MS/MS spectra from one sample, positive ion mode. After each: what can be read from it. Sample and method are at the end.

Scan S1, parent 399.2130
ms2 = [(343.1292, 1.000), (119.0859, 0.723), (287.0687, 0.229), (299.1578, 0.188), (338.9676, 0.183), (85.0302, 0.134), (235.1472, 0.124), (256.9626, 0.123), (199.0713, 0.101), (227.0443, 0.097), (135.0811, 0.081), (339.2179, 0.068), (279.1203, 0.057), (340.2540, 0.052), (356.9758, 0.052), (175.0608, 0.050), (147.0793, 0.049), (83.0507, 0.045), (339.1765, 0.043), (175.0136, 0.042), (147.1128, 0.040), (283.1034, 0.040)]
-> Small ions: 135.0811 C9H11O+, 119.0859 C9H11+. Formula: undetermined. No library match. Elutes at 1.0 min.

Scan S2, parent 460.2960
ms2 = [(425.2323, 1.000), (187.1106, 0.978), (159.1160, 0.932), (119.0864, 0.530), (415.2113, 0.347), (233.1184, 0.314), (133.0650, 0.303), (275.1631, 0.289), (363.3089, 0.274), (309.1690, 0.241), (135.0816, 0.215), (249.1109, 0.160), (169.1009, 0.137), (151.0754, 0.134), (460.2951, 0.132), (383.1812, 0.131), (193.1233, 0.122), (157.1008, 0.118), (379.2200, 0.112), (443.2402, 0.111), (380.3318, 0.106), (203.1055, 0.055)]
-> Precursor loses HPO3 to 380.3318. Small ions: 169.1009 C13H13+, 159.1160 C12H15+, 157.1008 C12H13+, 119.0864 C9H11+. Formula: undetermined. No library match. Elutes at 1.1 min.

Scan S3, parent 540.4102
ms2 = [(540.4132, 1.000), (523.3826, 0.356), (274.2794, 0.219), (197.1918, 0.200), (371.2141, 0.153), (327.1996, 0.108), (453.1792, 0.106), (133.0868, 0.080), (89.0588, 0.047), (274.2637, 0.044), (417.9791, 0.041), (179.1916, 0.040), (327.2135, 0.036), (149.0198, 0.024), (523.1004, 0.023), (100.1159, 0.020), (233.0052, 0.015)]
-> Small ions: 133.0868 C6H13O3+, 89.0588 C4H9O2+. Often a marker: 133.0868 (polyethylene glycol unit); isomers are possible. Formula: undetermined. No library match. Elutes at 1.1 min.

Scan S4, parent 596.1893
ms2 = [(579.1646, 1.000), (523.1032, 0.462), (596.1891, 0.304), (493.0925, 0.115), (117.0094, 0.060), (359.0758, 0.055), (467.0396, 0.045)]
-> Precursor loses NH3 to 579.1646. Formula: undetermined. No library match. Elutes at 1.5 min.

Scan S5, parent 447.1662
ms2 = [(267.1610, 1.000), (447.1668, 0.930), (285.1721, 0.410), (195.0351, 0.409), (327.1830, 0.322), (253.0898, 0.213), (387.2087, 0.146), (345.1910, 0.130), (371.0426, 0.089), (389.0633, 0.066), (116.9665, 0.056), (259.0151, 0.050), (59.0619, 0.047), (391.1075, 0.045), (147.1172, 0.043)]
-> Formula candidates: C21H27N4O5S+ (score 0.09, explains 71%). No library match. Elutes at 1.5 min.

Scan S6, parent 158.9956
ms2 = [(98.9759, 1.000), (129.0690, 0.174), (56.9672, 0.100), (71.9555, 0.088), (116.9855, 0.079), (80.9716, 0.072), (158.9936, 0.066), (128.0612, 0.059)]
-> Likely inorganic or metal-containing ion. Elutes at 1.5 min.

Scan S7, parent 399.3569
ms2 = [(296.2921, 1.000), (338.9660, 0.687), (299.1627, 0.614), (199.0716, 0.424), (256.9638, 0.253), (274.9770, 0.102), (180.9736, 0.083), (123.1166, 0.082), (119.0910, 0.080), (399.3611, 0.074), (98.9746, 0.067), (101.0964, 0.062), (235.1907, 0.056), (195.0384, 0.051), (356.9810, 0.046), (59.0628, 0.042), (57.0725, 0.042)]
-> Ion formula C23H47N2O3+; adduct and structure open. Elutes at 1.6 min.

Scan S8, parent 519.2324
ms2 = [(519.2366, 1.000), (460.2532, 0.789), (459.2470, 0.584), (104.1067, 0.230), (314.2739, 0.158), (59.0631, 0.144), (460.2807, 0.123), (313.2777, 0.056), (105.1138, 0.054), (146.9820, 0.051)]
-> Small ions: 105.1138 C3H13N4+, 104.1067 C5H14NO+. Often a marker: 104.1067 (choline); isomers are possible. Formula: undetermined. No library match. Elutes at 1.6 min.

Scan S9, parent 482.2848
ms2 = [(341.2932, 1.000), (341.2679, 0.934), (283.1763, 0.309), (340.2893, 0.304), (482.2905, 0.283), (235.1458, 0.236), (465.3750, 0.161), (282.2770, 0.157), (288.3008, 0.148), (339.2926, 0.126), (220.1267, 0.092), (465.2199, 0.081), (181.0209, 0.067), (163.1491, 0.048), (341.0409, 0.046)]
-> C22H45NO8P+; most likely C22H44NO8P as [M+H]+. No structure assigned. Likely class: Glycerophospholipids. Elutes at 1.8 min.
Assigned peaks: 235.1458 C11H24O3P+; 282.2770 C18H36NO+; 341.2679 C20H37O4+; 482.2905 precursor

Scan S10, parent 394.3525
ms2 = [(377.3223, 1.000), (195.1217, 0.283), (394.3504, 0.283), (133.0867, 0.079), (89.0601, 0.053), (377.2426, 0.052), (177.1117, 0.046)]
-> Small ions: 133.0867 C6H13O3+, 89.0601 C4H9O2+. Formula: undetermined. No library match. Elutes at 1.8 min.

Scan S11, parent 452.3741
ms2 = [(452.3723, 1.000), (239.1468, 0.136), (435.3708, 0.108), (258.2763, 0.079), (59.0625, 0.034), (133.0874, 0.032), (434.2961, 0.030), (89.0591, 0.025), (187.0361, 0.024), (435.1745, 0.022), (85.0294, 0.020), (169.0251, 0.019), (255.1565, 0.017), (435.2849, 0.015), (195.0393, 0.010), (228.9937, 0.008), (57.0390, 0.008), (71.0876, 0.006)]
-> Small ions: 89.0591 C4H9O2+, 85.0294 C4H5O2+. Often a marker: 89.0591 (polyethylene glycol unit); isomers are possible. Formula: undetermined. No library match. Elutes at 1.9 min.

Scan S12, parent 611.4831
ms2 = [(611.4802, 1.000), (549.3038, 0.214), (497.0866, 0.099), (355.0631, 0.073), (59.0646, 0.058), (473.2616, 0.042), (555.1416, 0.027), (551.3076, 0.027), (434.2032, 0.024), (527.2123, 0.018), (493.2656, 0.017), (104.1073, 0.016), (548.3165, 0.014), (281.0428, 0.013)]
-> Tentative composition C31H67N2O9+. Another ion of the same compound would help confirm this. Elutes at 2.0 min.

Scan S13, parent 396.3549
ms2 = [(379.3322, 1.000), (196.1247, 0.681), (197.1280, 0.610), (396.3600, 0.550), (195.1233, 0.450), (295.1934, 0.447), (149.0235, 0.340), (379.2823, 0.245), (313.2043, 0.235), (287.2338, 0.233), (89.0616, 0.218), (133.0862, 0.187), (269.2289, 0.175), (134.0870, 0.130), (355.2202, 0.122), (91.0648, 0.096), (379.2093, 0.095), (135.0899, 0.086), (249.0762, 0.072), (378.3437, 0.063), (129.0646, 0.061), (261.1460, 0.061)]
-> Precursor loses NH3 to 379.3322. Small ions: 133.0862 C6H13O3+. Often a marker: 133.0862 (polyethylene glycol unit); isomers are possible. Formula: undetermined. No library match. Elutes at 2.2 min.

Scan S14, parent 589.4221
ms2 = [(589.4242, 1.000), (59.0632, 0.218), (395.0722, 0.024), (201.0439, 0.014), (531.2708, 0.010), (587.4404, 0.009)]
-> Tentative composition C30H62NaO9+. Another ion of the same compound would help confirm this. Elutes at 2.4 min.

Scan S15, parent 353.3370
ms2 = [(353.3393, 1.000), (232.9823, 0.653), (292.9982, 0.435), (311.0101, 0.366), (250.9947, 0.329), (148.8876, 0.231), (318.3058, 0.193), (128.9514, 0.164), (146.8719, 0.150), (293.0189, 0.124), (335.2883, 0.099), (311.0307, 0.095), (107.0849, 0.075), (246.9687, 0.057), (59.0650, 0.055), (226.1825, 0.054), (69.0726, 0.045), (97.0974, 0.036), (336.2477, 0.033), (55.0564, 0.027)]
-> Tentative composition C23H45O2+. This scan alone may not settle the call. Much of the strong signal is not assigned to this ion. Elutes at 2.8 min.

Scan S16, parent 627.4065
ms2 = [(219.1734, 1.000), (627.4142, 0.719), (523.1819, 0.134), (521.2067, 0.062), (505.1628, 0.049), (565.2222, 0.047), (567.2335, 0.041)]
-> Formula candidates: C34H59O10+ (score 0.11, explains 37%). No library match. Elutes at 3.2 min.

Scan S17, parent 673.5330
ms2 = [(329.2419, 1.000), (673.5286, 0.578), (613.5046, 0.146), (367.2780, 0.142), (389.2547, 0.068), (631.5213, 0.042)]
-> Formula candidates: C37H73N2O8+ (score 0.17, explains 92%). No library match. Elutes at 3.3 min.

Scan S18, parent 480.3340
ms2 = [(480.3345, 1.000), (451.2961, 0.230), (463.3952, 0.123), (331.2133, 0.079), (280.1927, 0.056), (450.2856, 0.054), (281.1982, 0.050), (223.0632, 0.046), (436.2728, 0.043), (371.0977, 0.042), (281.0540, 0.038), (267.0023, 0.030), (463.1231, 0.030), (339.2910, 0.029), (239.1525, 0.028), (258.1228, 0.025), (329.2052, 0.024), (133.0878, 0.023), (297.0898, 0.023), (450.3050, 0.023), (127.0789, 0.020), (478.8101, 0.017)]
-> Tentative composition C33H42N3+. Elutes at 3.6 min.

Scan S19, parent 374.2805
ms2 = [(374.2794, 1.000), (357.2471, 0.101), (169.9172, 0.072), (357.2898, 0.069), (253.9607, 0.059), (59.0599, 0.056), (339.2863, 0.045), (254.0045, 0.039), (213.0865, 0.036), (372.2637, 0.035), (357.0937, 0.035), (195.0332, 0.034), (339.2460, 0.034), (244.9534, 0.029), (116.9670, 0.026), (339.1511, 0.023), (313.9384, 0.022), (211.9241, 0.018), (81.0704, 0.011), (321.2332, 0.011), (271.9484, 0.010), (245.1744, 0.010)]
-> Precursor loses H2O + NH3 to 339.2460. Small ions: 81.0704 C6H9+, 59.0599 C2H7N2+. Formula: undetermined. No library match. Elutes at 3.9 min.

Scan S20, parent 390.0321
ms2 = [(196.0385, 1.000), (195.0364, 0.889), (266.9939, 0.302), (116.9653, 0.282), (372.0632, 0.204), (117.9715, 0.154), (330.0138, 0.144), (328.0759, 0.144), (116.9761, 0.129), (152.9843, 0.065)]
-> Precursor loses C2H4O2 to 330.0138. Formula: undetermined. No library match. Elutes at 4.1 min.

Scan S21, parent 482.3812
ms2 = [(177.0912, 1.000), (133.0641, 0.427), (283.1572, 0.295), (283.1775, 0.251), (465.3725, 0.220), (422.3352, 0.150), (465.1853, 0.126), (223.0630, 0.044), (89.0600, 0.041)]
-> Formula candidates: C28H52NO5+ (score 0.45, explains 56%). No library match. Elutes at 4.6 min.

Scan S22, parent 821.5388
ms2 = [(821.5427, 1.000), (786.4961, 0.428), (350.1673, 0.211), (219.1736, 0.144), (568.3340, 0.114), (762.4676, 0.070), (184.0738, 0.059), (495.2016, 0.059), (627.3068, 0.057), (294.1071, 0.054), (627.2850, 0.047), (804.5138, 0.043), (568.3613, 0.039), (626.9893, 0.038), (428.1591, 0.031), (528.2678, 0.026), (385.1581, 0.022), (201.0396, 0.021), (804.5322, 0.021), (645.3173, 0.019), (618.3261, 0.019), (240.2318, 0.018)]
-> Precursor loses NH3 to 804.5138, C3H9N to 762.4676. Formula: undetermined. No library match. Elutes at 4.7 min.

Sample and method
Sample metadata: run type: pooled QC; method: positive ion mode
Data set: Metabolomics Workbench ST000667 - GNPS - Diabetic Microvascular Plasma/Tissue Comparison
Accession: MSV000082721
